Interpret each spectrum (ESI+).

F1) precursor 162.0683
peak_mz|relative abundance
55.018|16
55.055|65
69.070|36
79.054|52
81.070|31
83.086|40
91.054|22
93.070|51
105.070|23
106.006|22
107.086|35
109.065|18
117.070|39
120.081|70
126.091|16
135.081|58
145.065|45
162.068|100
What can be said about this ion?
Neutral losses: HCl to 126.091, C4H8 to 106.006. Low-mass fragments fit 126.091 C7H12NO+, 117.070 C9H9+, 109.065 C7H9O+, 105.070 C8H9+, 93.070 C7H9+, 91.054 C7H7+, 83.086 C6H11+, 81.070 C6H9+, 79.054 C6H7+, 69.070 C5H9+, 55.055 C4H7+, 55.018 C3H3O+. Possible markers: 91.054 (benzyl or tropylium). Formula: undetermined. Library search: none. RT 3.0 min.

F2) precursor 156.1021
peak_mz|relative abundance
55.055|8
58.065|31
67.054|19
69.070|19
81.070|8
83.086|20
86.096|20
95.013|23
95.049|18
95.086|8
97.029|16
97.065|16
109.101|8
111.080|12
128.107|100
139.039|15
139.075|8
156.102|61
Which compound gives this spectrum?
[M+H]+ of C8H13NO2; a weak lead is Bemegride, CCC1(C)CC(=O)NC(=O)C1 or something close to it. Estimated probability 0.57. RT 3.0 min.
Peak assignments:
- m/z 55.055 C4H7+
- m/z 58.065 C3H8N+ loss of C5H6O2
- m/z 67.054 C5H7+ loss of C3H7NO2
- m/z 69.070 C5H9+ loss of C3H5NO2
- m/z 81.070 C6H9+ loss of C2H5NO2
- m/z 83.086 C6H11+ loss of C2H3NO2
- m/z 86.096 C5H12N+ loss of C3H2O2
- m/z 95.049 C6H7O+ loss of C2H7NO
- m/z 95.086 C7H11+ loss of CH3NO2
- m/z 97.029 C5H5O2+ loss of C3H9N
- m/z 97.065 C6H9O+ loss of C2H5NO
- m/z 111.080 C7H11O+ loss of CH3NO
- m/z 128.107 C7H14NO+ loss of CO
- m/z 139.075 C8H11O2+ loss of NH3
- m/z 156.102 C8H14NO2+ precursor
Structure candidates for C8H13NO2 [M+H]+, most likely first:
- Bemegride, CCC1(C)CC(=O)NC(=O)C1 (0.36)
- 3,3-diethylpyrrolidine-2,5-dione, CCC1(CC)CC(=O)NC1=O (0.05)
- not listed (0.59)

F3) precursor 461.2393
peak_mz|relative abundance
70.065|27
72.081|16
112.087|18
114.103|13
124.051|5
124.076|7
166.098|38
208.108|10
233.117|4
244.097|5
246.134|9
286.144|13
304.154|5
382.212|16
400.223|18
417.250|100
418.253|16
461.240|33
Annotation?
Likely formula C23H32N4O6 ([M+H]+, ion C23H33N4O6+). Estimated probability 0.82. RT 3.1 min.
Peak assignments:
- m/z 70.065 C4H8N+
- m/z 72.081 C4H10N+
- m/z 112.087 C5H10N3+
- m/z 114.103 C5H12N3+
- m/z 124.051 C5H6N3O+
- m/z 124.076 C7H10NO+
- m/z 166.098 C8H12N3O+
- m/z 208.108 C10H14N3O2+
- m/z 233.117 C14H17O3+
- m/z 244.097 C14H14NO3+
- m/z 246.134 C11H20NO5+
- m/z 286.144 C17H20NO3+
- m/z 304.154 C17H22NO4+
- m/z 382.212 C22H28N3O3+ loss of CH5NO3
- m/z 400.223 C22H30N3O4+ loss of CH3NO2
- m/z 417.250 C22H33N4O4+ loss of CO2
- m/z 461.240 C23H33N4O6+ precursor

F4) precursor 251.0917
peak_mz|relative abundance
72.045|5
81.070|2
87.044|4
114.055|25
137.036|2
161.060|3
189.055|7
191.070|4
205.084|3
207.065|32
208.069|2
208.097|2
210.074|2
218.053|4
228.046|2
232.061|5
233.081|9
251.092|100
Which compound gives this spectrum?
Ion formula probably C13H15O5+. Estimated probability 0.78. RT 3.0 min.
Peak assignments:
- m/z 81.070 C6H9+
- m/z 87.044 C4H7O2+
- m/z 161.060 C10H9O2+ loss of C3H6O3
- m/z 189.055 C11H9O3+ loss of C2H6O2
- m/z 191.070 C11H11O3+ loss of C2H4O2
- m/z 207.065 C11H11O4+ loss of C2H4O
- m/z 233.081 C13H13O4+ loss of H2O
- m/z 251.092 C13H15O5+ precursor

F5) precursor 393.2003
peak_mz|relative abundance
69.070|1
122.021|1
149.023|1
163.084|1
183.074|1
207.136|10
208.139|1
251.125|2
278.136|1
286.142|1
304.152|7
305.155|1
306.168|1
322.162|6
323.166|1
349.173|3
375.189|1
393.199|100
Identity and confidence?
Ion formula probably C18H30N2NaO6+. Estimated probability 0.82. RT 3.1 min.
Peak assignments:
- m/z 69.070 C5H9+
- m/z 122.021 C4H5NNaO2+
- m/z 149.023 C8H5O3+
- m/z 163.084 C7H12N2NaO+
- m/z 183.074 C6H12N2NaO3+
- m/z 207.136 C11H20NaO2+
- m/z 251.125 C12H20NaO4+
- m/z 278.136 C13H21NNaO4+
- m/z 286.142 C15H21NNaO3+
- m/z 304.152 C15H23NNaO4+ loss of C3H7NO2
- m/z 306.168 C15H25NNaO4+ loss of C3H5NO2
- m/z 322.162 C15H25NNaO5+ loss of C3H5NO
- m/z 349.173 C16H26N2NaO5+ loss of C2H4O
- m/z 375.189 C18H28N2NaO5+ loss of H2O
- m/z 393.199 C18H30N2NaO6+ precursor

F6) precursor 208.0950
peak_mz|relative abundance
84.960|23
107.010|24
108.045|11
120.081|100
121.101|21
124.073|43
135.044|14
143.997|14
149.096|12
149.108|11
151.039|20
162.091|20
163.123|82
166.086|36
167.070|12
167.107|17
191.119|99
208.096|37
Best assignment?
Ion formula probably C9H15NNaO3+. This ion alone may not settle the call. RT 3.0 min.

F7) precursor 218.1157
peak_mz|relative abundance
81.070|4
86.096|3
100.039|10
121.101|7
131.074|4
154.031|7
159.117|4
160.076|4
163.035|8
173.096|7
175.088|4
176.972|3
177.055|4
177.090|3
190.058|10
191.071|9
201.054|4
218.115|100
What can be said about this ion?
Ion formula probably C11H17NNaO2+. This ion alone may not settle the call. RT 3.0 min.

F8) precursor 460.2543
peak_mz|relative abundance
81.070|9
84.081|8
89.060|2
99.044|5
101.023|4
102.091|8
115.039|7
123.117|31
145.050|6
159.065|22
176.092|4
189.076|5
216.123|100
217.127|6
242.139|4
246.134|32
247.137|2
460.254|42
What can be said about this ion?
Ion formula probably C22H38NO9+. Estimated probability 0.87. RT 3.0 min.
Peak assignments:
- m/z 81.070 C6H9+
- m/z 84.081 C5H10N+
- m/z 99.044 C5H7O2+
- m/z 102.091 C5H12NO+
- m/z 115.039 C5H7O3+
- m/z 123.117 C9H15+
- m/z 145.050 C6H9O4+
- m/z 159.065 C7H11O4+
- m/z 176.092 C7H14NO4+
- m/z 189.076 C8H13O5+
- m/z 216.123 C10H18NO4+
- m/z 242.139 C12H20NO4+
- m/z 246.134 C11H20NO5+
- m/z 460.254 C22H38NO9+ precursor

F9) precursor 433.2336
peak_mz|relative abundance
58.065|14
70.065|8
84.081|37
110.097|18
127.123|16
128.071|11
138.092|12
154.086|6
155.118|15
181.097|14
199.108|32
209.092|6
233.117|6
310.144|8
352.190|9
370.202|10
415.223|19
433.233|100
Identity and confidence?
Neutral losses: H2O to 415.223. Ranked ion formulas (unconfirmed): C23H33N2O6+, score 0.94. If right, neutral C23H32N2O6, [M+H]+. Under C23H33N2O6+: fragment formulas: 415.223 C23H31N2O5+, 370.202 C22H28NO4+, 352.190 C22H26NO3+, 233.117 C14H17O3+, 209.092 C10H13N2O3+, 199.108 C9H15N2O3+, 181.097 C9H13N2O2+, 155.118 C8H15N2O+, 154.086 C8H12NO2+, 138.092 C8H12NO+, 128.071 C6H10NO2+, 127.123 C7H15N2+, 110.097 C7H12N+, 84.081 C5H10N+, 70.065 C4H8N+, 58.065 C3H8N+. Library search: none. RT 3.0 min.

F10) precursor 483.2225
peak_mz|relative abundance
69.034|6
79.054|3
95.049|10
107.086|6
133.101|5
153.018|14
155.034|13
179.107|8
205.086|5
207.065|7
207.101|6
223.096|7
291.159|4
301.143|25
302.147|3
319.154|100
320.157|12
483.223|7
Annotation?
Ion formula probably C24H35O10+. Estimated probability 0.65. RT 3.2 min.
Peak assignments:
- m/z 69.034 C4H5O+
- m/z 95.049 C6H7O+
- m/z 107.086 C8H11+
- m/z 133.101 C10H13+
- m/z 153.018 C7H5O4+
- m/z 155.034 C7H7O4+
- m/z 179.107 C11H15O2+
- m/z 205.086 C12H13O3+
- m/z 207.065 C11H11O4+
- m/z 207.101 C12H15O3+
- m/z 223.096 C12H15O4+
- m/z 301.143 C18H21O4+
- m/z 319.154 C18H23O5+
- m/z 483.223 C24H35O10+ precursor

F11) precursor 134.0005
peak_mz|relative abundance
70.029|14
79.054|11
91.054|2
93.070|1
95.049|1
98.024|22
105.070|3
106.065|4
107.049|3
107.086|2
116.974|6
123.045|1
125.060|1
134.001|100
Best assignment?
Ion formula probably C4H5ClNO2+. Possibly formed in the source. Estimated probability 0.81. RT 3.0 min.
Peak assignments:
- m/z 70.029 C3H4NO+ loss of CHClO
- m/z 98.024 C4H4NO2+ loss of HCl
- m/z 116.974 C4H2ClO2+ loss of NH3
- m/z 134.001 C4H5ClNO2+ precursor

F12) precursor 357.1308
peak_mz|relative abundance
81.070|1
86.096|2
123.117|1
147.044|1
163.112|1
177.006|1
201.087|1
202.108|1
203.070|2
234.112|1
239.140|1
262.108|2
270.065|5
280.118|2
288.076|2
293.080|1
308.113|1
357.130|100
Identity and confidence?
Low-mass fragments fit 163.112 C11H15O+, 123.117 C9H15+, 86.096 C5H12N+, 81.070 C6H9+. Possible markers: 86.096 (leucine or isoleucine immonium). Formula: undetermined. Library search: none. RT 3.1 min.

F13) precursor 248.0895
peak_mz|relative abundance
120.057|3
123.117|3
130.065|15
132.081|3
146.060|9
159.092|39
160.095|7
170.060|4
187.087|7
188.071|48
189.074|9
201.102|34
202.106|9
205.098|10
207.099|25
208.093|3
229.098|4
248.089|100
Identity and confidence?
Ion formula probably C11H15NNaO4+. This scan alone may not settle the call. RT 3.1 min.

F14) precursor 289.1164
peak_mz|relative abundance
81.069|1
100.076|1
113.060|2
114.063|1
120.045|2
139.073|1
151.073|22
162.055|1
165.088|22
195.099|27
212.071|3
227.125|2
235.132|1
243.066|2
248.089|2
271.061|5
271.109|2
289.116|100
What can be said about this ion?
Ion formula probably C13H18N2NaO4+. This ion alone may not settle the call. Estimated probability 0.82. RT 3.1 min.
Peak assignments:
- m/z 81.069 C6H9+
- m/z 100.076 C5H10NO+
- m/z 113.060 C6H9O2+
- m/z 120.045 C7H6NO+
- m/z 139.073 C6H12NaO2+
- m/z 151.073 C7H12NaO2+
- m/z 162.055 C9H8NO2+
- m/z 165.088 C8H14NaO2+
- m/z 195.099 C9H16NaO3+ loss of C4H2N2O
- m/z 212.071 C13H10NO2+ loss of H8NNaO2
- m/z 248.089 C11H15NNaO4+ loss of C2H3N
- m/z 289.116 C13H18N2NaO4+ precursor

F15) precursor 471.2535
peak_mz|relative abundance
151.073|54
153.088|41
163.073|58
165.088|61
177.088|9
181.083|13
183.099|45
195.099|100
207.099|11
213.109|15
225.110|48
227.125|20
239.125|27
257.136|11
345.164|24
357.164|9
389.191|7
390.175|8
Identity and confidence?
Formula: undetermined. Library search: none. RT 3.1 min.

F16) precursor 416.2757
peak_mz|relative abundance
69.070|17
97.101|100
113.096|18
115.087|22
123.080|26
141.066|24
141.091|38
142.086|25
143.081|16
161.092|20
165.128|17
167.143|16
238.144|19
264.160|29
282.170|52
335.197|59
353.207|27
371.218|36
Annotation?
Neutral losses: C2H7N to 371.218. Ranked ion formulas (unconfirmed): C20H38N3O6+, score 0.53. If right, neutral C20H37N3O6, [M+H]+. Under C20H38N3O6+: assigned ions: 371.218 C18H31N2O6+, 353.207 C18H29N2O5+, 335.197 C18H27N2O4+, 282.170 C15H24NO4+, 238.144 C13H20NO3+, 167.143 C11H19O+, 165.128 C11H17O+, 161.092 C6H13N2O3+, 143.081 C6H11N2O2+, 142.086 C7H12NO2+, 141.091 C8H13O2+, 141.066 C6H9N2O2+, 123.080 C8H11O+, 115.087 C5H11N2O+, 113.096 C7H13O+, 97.101 C7H13+, 69.070 C5H9+. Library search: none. RT 3.2 min.

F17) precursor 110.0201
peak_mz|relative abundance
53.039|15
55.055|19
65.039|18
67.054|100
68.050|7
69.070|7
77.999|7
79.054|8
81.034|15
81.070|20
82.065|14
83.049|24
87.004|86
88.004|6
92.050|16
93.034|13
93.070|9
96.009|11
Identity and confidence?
Low-mass fragments fit 65.039 C5H5+. Formula: undetermined. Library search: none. RT 3.1 min.

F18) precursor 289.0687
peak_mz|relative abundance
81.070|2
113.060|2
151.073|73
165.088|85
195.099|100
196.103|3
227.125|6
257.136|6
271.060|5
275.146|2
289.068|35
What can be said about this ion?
Ion formula probably C13H14NaO6+. This ion alone may not settle the call. RT 3.0 min.

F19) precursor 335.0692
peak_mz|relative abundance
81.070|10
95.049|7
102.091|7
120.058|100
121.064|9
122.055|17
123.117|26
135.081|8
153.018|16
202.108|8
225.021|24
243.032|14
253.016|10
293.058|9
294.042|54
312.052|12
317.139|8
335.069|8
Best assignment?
Low-mass fragments fit 135.081 C9H11O+, 123.117 C9H15+, 121.064 C8H9O+, 102.091 C5H12NO+, 95.049 C6H7O+, 81.070 C6H9+. Ranked ion formulas (unconfirmed): C15H18Cl2N2NaO+, score 0.10. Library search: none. RT 3.0 min.

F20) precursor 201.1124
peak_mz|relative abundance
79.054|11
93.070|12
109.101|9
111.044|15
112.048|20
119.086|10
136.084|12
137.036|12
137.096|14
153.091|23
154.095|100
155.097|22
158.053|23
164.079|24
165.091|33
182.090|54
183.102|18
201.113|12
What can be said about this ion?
Ion formula C10H17O4+; adduct and structure open. This scan alone may not settle the call. Some main peaks are unassigned, so the spectrum may be mixed. RT 3.1 min.

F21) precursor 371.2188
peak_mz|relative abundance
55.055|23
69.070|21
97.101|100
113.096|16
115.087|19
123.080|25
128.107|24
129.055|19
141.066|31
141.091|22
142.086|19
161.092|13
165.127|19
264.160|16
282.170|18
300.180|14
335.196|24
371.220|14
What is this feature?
Ion formula probably C18H31N2O6+. This ion alone may not settle the call. Estimated probability 0.65. RT 3.2 min.
Peak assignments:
- m/z 55.055 C4H7+
- m/z 69.070 C5H9+
- m/z 97.101 C7H13+
- m/z 113.096 C7H13O+
- m/z 115.087 C5H11N2O+
- m/z 123.080 C8H11O+
- m/z 128.107 C7H14NO+
- m/z 129.055 C6H9O3+
- m/z 141.066 C6H9N2O2+
- m/z 141.091 C8H13O2+
- m/z 142.086 C7H12NO2+
- m/z 161.092 C6H13N2O3+
- m/z 165.127 C11H17O+
- m/z 264.160 C15H22NO3+
- m/z 282.170 C15H24NO4+ loss of C3H7NO2
- m/z 300.180 C15H26NO5+ loss of C3H5NO
- m/z 335.196 C18H27N2O4+ loss of 2 H2O
- m/z 371.220 C18H31N2O6+ precursor

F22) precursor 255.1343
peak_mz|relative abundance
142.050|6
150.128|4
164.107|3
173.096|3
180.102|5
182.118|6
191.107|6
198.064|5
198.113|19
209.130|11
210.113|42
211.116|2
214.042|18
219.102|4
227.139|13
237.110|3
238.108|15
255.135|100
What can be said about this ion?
Likely formula C12H18N2O4 ([M+H]+, ion C12H19N2O4+). Estimated probability 0.83. RT 3.0 min.
Peak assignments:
- m/z 142.050 C6H8NO3+
- m/z 150.128 C10H16N+
- m/z 164.107 C10H14NO+ loss of C2H5NO3
- m/z 180.102 C10H14NO2+ loss of C2H5NO2
- m/z 182.118 C10H16NO2+ loss of C2H3NO2
- m/z 198.064 C8H10N2O4+•
- m/z 198.113 C10H16NO3+ loss of C2H3NO
- m/z 210.113 C11H16NO3+ loss of CH3NO
- m/z 227.139 C11H19N2O3+ loss of CO
- m/z 238.108 C12H16NO4+ loss of NH3
- m/z 255.135 C12H19N2O4+ precursor

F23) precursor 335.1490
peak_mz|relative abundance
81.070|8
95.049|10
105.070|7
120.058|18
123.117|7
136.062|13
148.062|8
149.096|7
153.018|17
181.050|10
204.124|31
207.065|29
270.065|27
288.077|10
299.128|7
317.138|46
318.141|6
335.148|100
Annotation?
Likely formula C18H22O6 ([M+H]+, ion C18H23O6+). Estimated probability 0.83. RT 3.1 min.
Peak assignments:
- m/z 81.070 C6H9+
- m/z 95.049 C6H7O+
- m/z 105.070 C8H9+
- m/z 120.058 C8H8O+•
- m/z 123.117 C9H15+
- m/z 149.096 C10H13O+
- m/z 153.018 C7H5O4+
- m/z 181.050 C9H9O4+
- m/z 207.065 C11H11O4+
- m/z 299.128 C18H19O4+ loss of 2 H2O
- m/z 317.138 C18H21O5+ loss of H2O
- m/z 335.148 C18H23O6+ precursor

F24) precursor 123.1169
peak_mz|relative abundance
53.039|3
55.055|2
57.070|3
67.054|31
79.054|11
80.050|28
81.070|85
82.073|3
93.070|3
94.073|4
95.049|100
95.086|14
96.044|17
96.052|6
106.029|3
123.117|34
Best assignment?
Ion formula C9H15+; adduct and structure open. RT 3.1 min.

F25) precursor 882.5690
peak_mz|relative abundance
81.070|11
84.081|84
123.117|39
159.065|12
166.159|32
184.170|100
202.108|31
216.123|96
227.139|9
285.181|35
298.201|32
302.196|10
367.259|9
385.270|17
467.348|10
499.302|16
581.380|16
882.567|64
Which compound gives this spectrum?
Low-mass fragments fit 166.159 C11H20N+, 159.065 C7H11O4+, 123.117 C9H15+, 84.081 C5H10N+, 81.070 C6H9+. Possible markers: 84.081 (lysine or pipecolate immonium). Formula: undetermined. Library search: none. RT 3.0 min.

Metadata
Organism: Alternaria
Mass spectrometer: Q Exactive
Sample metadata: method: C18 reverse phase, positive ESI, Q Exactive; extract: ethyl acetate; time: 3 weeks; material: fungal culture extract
Title: Chemical and Genetic Fungal Diversity
